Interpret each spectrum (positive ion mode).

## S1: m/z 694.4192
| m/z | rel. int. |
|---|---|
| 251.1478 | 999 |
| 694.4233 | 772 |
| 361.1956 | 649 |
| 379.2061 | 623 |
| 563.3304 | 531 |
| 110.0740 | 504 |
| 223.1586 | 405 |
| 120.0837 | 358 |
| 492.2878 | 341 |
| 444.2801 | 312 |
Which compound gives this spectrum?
Ion C32H56N9O8+, likely [M+H]+ of C32H55N9O8; structure open. A better scan would help confirm this. Confidence 0.84. It comes off at 224 s.
Peak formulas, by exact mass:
694.4233: precursor
563.3304: C26H43N8O6+
444.2801: C15H38N7O8+
251.1478: C7H19N6O4+

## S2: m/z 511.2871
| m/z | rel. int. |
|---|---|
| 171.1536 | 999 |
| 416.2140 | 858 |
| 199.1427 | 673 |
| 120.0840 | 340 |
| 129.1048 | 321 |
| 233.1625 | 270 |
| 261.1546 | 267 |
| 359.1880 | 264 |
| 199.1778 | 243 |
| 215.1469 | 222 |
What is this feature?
Best ion formula, uncertain: C26H40N4NaO5+. Another ion of the same compound would help confirm this. It comes off at 241 s.

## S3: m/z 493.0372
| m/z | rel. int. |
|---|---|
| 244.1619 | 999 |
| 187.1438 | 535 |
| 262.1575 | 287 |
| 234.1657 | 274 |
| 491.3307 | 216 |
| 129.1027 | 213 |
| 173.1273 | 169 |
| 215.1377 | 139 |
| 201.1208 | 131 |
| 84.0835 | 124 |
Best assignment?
Fragments with one fitting formula: 129.1027 C6H13N2O+. It comes off at 265 s.

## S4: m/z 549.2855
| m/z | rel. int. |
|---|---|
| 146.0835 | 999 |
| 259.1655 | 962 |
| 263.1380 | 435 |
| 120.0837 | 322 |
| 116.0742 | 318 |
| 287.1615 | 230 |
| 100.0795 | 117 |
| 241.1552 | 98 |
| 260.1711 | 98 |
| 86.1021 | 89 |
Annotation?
Best ion formula, uncertain: C27H41N4O8+. Confidence 0.63. It comes off at 225 s.
Peak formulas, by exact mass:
287.1615: C13H23N2O5+
259.1655: C12H23N2O4+
241.1552: C12H21N2O3+
146.0835: C9H10N2+•

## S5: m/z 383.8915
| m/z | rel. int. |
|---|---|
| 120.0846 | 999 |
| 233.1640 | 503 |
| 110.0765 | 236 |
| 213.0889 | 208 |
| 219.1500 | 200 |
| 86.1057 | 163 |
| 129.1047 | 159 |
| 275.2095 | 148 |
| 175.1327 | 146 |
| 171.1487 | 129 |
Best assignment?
Unassigned. It comes off at 226 s.

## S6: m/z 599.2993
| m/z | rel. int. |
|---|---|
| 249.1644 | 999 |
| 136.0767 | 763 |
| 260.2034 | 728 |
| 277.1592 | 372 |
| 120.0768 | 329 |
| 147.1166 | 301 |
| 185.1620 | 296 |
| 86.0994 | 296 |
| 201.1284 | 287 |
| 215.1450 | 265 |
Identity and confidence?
Fragments with one fitting formula: 147.1166 C11H15+, 136.0767 C8H10NO+. Often a marker: 136.0767 (tyrosine immonium); isomers are possible. It comes off at 220 s.

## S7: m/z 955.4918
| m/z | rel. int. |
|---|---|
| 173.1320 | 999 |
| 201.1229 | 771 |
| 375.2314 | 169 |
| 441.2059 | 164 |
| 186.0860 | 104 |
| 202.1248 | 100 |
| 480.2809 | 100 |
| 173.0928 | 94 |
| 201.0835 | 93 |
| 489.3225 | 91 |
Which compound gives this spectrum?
Fragments with one fitting formula: 173.0928 C7H13N2O3+. It comes off at 260 s.

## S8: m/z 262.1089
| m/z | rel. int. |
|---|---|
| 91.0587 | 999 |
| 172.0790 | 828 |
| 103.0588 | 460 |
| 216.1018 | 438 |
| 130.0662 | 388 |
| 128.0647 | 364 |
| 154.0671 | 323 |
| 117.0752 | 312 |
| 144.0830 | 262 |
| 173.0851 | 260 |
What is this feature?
Fragments with one fitting formula: 130.0662 C9H8N+. Often a marker: 130.0662 (indole methylene); isomers are possible. It comes off at 246 s.

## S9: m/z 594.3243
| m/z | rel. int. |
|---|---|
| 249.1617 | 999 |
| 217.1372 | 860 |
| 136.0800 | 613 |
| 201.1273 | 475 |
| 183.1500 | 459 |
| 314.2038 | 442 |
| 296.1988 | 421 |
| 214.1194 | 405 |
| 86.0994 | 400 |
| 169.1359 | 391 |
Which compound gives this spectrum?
No confident match or formula. It comes off at 221 s.

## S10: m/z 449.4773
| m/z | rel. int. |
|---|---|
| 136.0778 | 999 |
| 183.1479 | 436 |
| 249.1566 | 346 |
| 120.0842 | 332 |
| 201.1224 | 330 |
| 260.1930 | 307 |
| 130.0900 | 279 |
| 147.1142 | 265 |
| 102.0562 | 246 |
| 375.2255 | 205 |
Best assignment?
No confident match or formula. It comes off at 221 s.

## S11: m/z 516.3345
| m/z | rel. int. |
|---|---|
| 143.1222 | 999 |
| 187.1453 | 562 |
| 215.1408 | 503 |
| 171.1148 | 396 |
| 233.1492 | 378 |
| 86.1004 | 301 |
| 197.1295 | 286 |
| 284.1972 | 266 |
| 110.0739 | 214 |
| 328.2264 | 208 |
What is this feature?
Best ion formula, uncertain: C24H46N5O7+. It comes off at 242 s.

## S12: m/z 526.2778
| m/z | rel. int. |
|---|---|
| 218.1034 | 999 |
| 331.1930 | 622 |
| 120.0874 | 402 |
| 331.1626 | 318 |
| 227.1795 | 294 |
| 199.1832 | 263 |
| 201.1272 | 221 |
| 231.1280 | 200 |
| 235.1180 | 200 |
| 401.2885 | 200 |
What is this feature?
Unassigned. It comes off at 230 s.

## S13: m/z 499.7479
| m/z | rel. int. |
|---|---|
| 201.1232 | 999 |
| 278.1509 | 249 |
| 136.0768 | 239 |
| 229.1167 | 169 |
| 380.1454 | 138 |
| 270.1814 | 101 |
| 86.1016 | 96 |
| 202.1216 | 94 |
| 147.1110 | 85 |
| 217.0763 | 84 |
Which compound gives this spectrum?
Fragments with one fitting formula: 136.0768 C8H10NO+. Often a marker: 136.0768 (tyrosine immonium); isomers are possible. It comes off at 234 s.

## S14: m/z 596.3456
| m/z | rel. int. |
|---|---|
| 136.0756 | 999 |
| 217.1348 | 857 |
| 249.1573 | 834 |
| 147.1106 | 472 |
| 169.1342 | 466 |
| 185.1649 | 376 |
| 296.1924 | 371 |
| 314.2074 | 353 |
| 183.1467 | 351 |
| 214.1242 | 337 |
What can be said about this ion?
Fragments with one fitting formula: 169.1342 C9H17N2O+. It comes off at 222 s.

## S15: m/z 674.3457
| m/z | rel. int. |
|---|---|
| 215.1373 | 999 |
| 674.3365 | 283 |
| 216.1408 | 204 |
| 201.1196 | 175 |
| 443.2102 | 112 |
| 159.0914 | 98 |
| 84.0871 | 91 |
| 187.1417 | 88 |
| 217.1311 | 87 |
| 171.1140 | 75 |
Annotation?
Fragments with one fitting formula: 159.0914 C10H11N2+. It comes off at 236 s.

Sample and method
Organism or sample type: Mus musculus
MS platform: maXis 4G
Run details: treatment: PLT bile acid gavage; extract: methanol-water (7:3); material: caecum
Dataset: Bile acids gavage experiment
MassIVE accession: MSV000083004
